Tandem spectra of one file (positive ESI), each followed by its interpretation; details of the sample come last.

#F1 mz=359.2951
81.0702; 31 = C6H9+
83.0850; 10 = C6H11+
93.0707; 33 = C7H9+
95.0856; 51 = C7H11+
96.0887; 10
107.0863; 62 = C8H11+
109.1015; 53 = C8H13+
119.0846; 18
121.1019; 62 = C9H13+
123.1160; 12 = C9H15+
133.1003; 18 = C10H13+
135.0822; 10
135.1170; 100 = C10H15+
147.1171; 24 = C11H15+
149.0956; 11 = C10H13O+
149.1337; 87
151.1091; 12
159.1169; 13 = C12H15+
161.1312; 21
163.1121; 14 = C11H15O+
163.1484; 43 = C12H19+
175.1473; 17 = C13H19+
177.1271; 15 = C12H17O+
177.1639; 21 = C13H21+
181.1225; 16 = C11H17O2+
187.1470; 12
189.1632; 22 = C14H21+
195.1381; 18 = C12H19O2+
203.1416; 10
209.1534; 12 = C13H21O2+
217.1991; 11
235.1720; 12
249.1864; 16
323.2755; 17
341.2875; 11
359.2973; 36 = precursor
Annotation?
[M+H-H2O]+ of C24H40O3; best candidate, uncertain: Lithocholic acid, CC(CCC(=O)O)C1CCC2C3CCC4CC(O)CCC4(C)C3CCC12C. Likely class: Steroids and steroid derivatives. (p = 0.60). Retention time: 425 s.
Possible structures for C24H40O3 [M+H-H2O]+ (probability): Lithocholic acid, CC(CCC(=O)O)C1CCC2C3CCC4CC(O)CCC4(C)C3CCC12C: 0.60; CC(CCC(=O)O)C1CCC2C3CCC4CCCC(O)C4(C)C3CCC12C: 0.04; 7alpha-Hydroxy-5beta-cholan-24-oic Acid, CC(CCC(=O)O)C1CCC2C3C(O)CC4CCCCC4(C)C3CCC12C: 0.03; something else: 0.33

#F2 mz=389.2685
93.0709; 10 = C7H9+
107.0861; 13 = C8H11+
119.0854; 11 = C9H11+
121.1010; 16 = C9H13+
133.1013; 19 = C10H13+
135.1173; 14 = C10H15+
145.1017; 21 = C11H13+
147.1175; 34 = C11H15+
149.1345; 12
157.1007; 12 = C12H13+
159.1164; 18 = C12H15+
161.1326; 33 = C12H17+
171.1152; 12
173.1317; 10 = C13H17+
175.1467; 12
185.1326; 12 = C14H17+
187.1481; 15 = C14H19+
189.1640; 11 = C14H21+
199.1493; 20
201.1632; 28 = C15H21+
211.1500; 11
213.1647; 24 = C16H21+
215.1793; 42 = C16H23+
245.1541; 17 = C16H21O2+
253.1944; 11 = C19H25+
255.1739; 11 = C18H23O+
259.1700; 12 = C17H23O2+
281.1060; 9
309.2582; 59 = C23H33+ (loss of CH4O4)
310.2599; 13
319.2422; 15
327.2677; 67 = C23H35O+ (loss of CH2O3)
337.2519; 44
355.2629; 100
356.2667; 14
373.2738; 19
What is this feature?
The ion is C24H37O4+. Likely class: Steroids and steroid derivatives. (p = 0.96). Retention time: 335 s.
Possible structures (probability): 3,12-Diketocholanic acid, CC(CCC(=O)O)C1CCC2C3CCC4CC(=O)CCC4(C)C3CC(=O)C12C as [M+H]+: 0.06; 3-alpha-7-beta-12-keto, CC(CCC(=O)O)C1CCC2C3C(O)CC4CC(O)CCC4(C)C3CC(=O)C12C as [M+H-H2O]+: 0.05; something else: 0.89

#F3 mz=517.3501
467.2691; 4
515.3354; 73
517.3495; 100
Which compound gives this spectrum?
Best ion formula, uncertain: C29H50NaO6+. Retention time: 361 s.

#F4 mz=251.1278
93.0659; 3
105.0685; 5
135.0443; 27 = C8H7O2+
139.0382; 27 = C7H7O3+
153.0545; 48 = C8H9O3+ (loss of C6H10O)
205.1245; 4
209.1179; 100 = C12H17O3+ (loss of C2H2O)
210.1215; 15
223.1350; 3
224.1255; 3
Which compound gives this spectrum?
Ion C14H19O4+, likely [M+H]+ of C14H18O4; structure open. (p = 0.79). Retention time: 337 s.

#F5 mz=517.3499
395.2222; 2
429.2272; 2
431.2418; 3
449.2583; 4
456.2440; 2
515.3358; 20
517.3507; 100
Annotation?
Best ion formula, uncertain: C29H50NaO6+. This scan alone may not settle the call. Retention time: 364 s.

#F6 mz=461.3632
95.0853; 15 = C7H11+
135.1154; 4
137.1317; 6 = C10H17+
149.0986; 5
159.1156; 6
161.1306; 5
165.0918; 100 = C10H13O2+
166.0942; 9
175.1138; 6
177.0942; 5
187.1168; 5
187.1460; 6
189.1279; 8 = C13H17O+
191.1055; 7
199.1105; 5
203.1062; 12 = C13H15O2+
203.1429; 7 = C14H19O+
205.1248; 13
217.1238; 11
231.1385; 15 = C15H19O2+
232.1468; 8
241.1515; 6
367.2980; 11
419.1929; 5
Identity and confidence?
Best ion formula, uncertain: C29H49O4+. Likely class: Prenol lipids. (p = 0.84). Retention time: 410 s.
Possible structures for C29H48O4 [M+H]+ (probability): 13'-carboxy-alpha-tocopherol, Cc1c(C)c2c(c(C)c1O)CCC(C)(CCCC(C)CCCC(C)CCCC(C)C(=O)O)O2: 0.30; something else: 0.70

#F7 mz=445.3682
97.1024; 2
109.1011; 3
135.0805; 2
137.0953; 4 = C9H13O+
149.0954; 9 = C10H13O+
163.1112; 6 = C11H15O+
165.0912; 100 = C10H13O2+
166.0962; 9
171.1144; 3
175.1101; 5
177.0905; 15 = C11H13O2+
177.1228; 2
187.1111; 2
189.0913; 5 = C12H13O2+
189.1311; 6
191.1062; 14 = C12H15O2+
192.1089; 3
203.1051; 10
203.1455; 4
204.1128; 3
205.1225; 17 = C13H17O2+
216.1147; 2
217.1223; 4 = C14H17O2+
219.1377; 3
231.1407; 5
233.1524; 2
427.3546; 8
What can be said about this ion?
Ion C29H49O3+, likely [M+H]+ of C29H48O3; structure open. Likely class: Prenol lipids. (p = 0.71). Retention time: 502 s.
Possible structures for C29H48O3 [M+H]+ (probability): Cc1c(C)c2c(c(C)c1O)CC(=O)C(C)(CCCC(C)CCCC(C)CCCC(C)C)O2: 0.09; Cc1c(C)c2c(c(C)c1O)CCC(C)(CCCC(C)CCCC(C)CCCC1(C)CO1)O2 (in silico): 0.07; Cc1c(C)c2c(c(C)c1O)CCC(C)(CCCC(C)CCCC(C)CCC1OC1(C)C)O2 (in silico): 0.03; something else: 0.81

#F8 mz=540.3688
107.0871; 3
119.0849; 4 = C9H11+
120.0806; 42 = C8H10N+ phenylalanine immonium
121.0847; 4
121.1027; 4
135.1174; 5 = C10H15+
147.1168; 4
157.1010; 4
159.1180; 5
161.1317; 5 = C12H17+
166.0866; 100 = C9H12NO2+ from *NC(Cc1ccccc1)C(=O)O
167.0901; 12
175.1484; 4 = C13H19+
177.1294; 4
199.1497; 4
201.1642; 8 = C15H21+
203.1434; 5 = C14H19O+
211.1484; 6 = C16H19+
213.1663; 4
215.1793; 10 = C16H23+
225.1646; 6 = C17H21+
227.1750; 3
229.1591; 9 = C16H21O+
229.1970; 4
231.1747; 4 = C16H23O+
239.1778; 4
243.1744; 4
248.1292; 8 = C14H18NO3+ from *C(C)CCC(=O)NC(Cc1ccccc1)C(=O)O
257.1918; 5
321.2580; 24 = C24H33+
322.2618; 6
339.2682; 39 = C24H35O+
340.2728; 9
504.3478; 41 = C33H46NO3+ (loss of 2 H2O)
505.3514; 13
506.3504; 4
What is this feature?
[M+H]+ of C33H49NO5, probably Phe-DCA, CC(CCC(=O)NC(Cc1ccccc1)C(=O)O)C1CCC2C3CCC4CC(O)CCC4(C)C3CC(O)C12C. Likely class: Steroids and steroid derivatives. (p = 0.73). Retention time: 386 s.
Possible structures for C33H49NO5 [M+H]+ (probability): Phe-DCA, CC(CCC(=O)NC(Cc1ccccc1)C(=O)O)C1CCC2C3CCC4CC(O)CCC4(C)C3CC(O)C12C: 0.73; Phenylalanine conjugated chenodeoxycholic acid, CC(CCC(=O)NC(Cc1ccccc1)C(=O)O)C1CCC2C3C(O)CC4CC(O)CCC4(C)C3CCC12C: 0.04; something else: 0.23

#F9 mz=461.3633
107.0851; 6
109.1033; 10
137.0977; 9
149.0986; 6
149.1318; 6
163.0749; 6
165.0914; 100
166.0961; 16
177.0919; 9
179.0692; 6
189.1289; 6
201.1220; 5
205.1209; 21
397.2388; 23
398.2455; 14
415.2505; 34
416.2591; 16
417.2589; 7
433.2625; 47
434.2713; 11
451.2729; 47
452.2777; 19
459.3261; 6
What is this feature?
Ion C29H49O4+, likely [M+H]+ of C29H48O4; structure open. Some main peaks are unassigned, so the spectrum may be mixed. Retention time: 422 s.

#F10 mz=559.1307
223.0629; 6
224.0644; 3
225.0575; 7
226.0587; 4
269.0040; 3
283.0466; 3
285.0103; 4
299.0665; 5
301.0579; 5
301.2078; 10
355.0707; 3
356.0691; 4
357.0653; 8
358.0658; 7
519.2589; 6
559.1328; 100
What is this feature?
Reads as siloxane background ion. This scan alone may not settle the call. (p = 0.92). Retention time: 510 s.

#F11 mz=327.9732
113.0014; 3
114.0102; 3 = C5H5ClN+
114.9951; 9 = C5H4ClO+
116.9920; 11 = C2H4ClF2O+
128.9949; 4
140.9972; 6
142.0055; 44 = C6H5ClNO+
143.0109; 9
144.0018; 15
160.9796; 8
162.9777; 6
176.9733; 4
177.9826; 3 = C6H6Cl2NO+
178.9732; 4
179.9837; 4
264.9858; 37 = C8H4ClF6O+ (loss of CH2ClN)
265.9886; 4
266.9849; 11
291.9967; 40 = C9H5ClF6NO+ (loss of HCl)
293.0033; 27 = C9H6ClF6NO+•
293.9951; 15
295.0021; 5
312.3283; 8
327.9734; 100 = precursor
What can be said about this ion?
Ion C9H6Cl2F6NO+, likely [M+H]+ of C9H5Cl2F6NO; structure open. (p = 0.89). Retention time: 392 s.
Possible structures for C9H5Cl2F6NO [M+H]+ (probability): 2,5-dichloro-4-(1,1,2,3,3,3-hexafluoropropoxy)aniline, Nc1cc(Cl)c(OC(F)(F)C(F)C(F)(F)F)cc1Cl: 0.48; Nc1c(Cl)cc(OC(F)(F)C(F)C(F)(F)F)cc1Cl (in silico): 0.03; something else: 0.49

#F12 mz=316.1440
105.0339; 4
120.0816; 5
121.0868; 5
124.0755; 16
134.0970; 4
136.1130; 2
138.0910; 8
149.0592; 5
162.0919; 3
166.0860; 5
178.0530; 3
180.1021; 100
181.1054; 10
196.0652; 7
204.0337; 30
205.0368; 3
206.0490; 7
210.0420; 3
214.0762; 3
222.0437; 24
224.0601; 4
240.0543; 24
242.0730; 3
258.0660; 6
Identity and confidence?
Likely calcium adduct ion: CaC13H26NO5+. (p = 0.51). Retention time: 332 s.

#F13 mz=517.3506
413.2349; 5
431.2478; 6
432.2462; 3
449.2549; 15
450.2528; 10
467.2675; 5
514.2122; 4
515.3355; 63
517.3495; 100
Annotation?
Best ion formula, uncertain: C29H50NaO6+. This scan alone may not settle the call. Retention time: 363 s.

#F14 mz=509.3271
123.1156; 2
165.0911; 68 = C10H13O2+
166.0939; 7
187.1122; 3
205.1224; 26 = C13H17O2+
206.1255; 5
245.0480; 100 = C10H13O5S+
246.0513; 11
247.0481; 5
285.0785; 26 = C13H17O5S+
286.0813; 3
489.2893; 2
What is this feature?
Ion C29H49O5S+, likely [M+H]+ of C29H48O5S; structure open. (p = 0.88). Retention time: 400 s.
Possible structures for C29H48O5S [M+H]+ (probability): Cc1c(C)c2c(c(C)c1OS(=O)(=O)O)CCC(C)(C=CCC(C)CCCC(C)CCCC(C)C)O2 (in silico): 0.10; something else: 0.90

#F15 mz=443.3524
95.0884; 10
109.1044; 6
135.1155; 9
149.1315; 6
151.0738; 5
165.0912; 100 = C10H13O2+
166.0964; 10
177.0939; 12
203.1082; 17
205.1228; 6 = C13H17O2+
217.1195; 10
What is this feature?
The ion is C29H47O3+. Likely class: Prenol lipids. This scan alone may not settle the call. (p = 0.97). Retention time: 423 s.

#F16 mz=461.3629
83.0833; 5
97.1011; 6 = C7H13+
109.1007; 7 = C8H13+
123.1192; 13
135.0839; 10
137.0963; 11 = C9H13O+
147.1160; 7 = C11H15+
149.0956; 9 = C10H13O+
150.1025; 9
151.0741; 15
153.0936; 5
165.0912; 100 = C10H13O2+
166.0964; 11
175.0755; 10 = C11H11O2+
177.0887; 14
181.0868; 11 = C10H13O3+
186.1066; 6
189.0913; 9 = C12H13O2+
189.1285; 7 = C13H17O+
191.1096; 11
201.1297; 7
203.0799; 6
203.1072; 9 = C13H15O2+
205.1201; 16
217.1239; 10
231.1372; 5 = C15H19O2+
443.3560; 6
What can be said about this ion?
Ion C29H49O4+, likely [M+H]+ of C29H48O4; structure open. Likely class: Prenol lipids. This scan alone may not settle the call. (p = 0.86). Retention time: 444 s.
Possible structures for C29H48O4 [M+H]+ (probability): 13'-carboxy-alpha-tocopherol, Cc1c(C)c2c(c(C)c1O)CCC(C)(CCCC(C)CCCC(C)CCCC(C)C(=O)O)O2: 0.30; something else: 0.70

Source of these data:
Organism: Acinonyx jubatus
Mass spectrometer: maXis
Method: C18 UHPLC, maXis Q-TOF, positive mode
Extract: 50% methanol
Treatment: diet transition phase 2
Material: feces
Data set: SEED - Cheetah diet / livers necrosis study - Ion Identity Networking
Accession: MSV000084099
